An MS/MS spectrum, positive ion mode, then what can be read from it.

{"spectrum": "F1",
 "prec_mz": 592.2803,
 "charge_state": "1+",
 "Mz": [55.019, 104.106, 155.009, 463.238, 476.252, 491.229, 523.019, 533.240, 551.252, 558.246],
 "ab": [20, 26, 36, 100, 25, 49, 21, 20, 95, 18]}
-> Mass differences fit C5H7NO3 to 463.238. By mass alone: 104.106 C5H14NO+. Commonly read as 104.106 (choline), though other structures fit. No confident formula. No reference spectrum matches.

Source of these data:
Organism: Homo sapiens
MS platform: 6545 Q-TOF LC/MS
Study: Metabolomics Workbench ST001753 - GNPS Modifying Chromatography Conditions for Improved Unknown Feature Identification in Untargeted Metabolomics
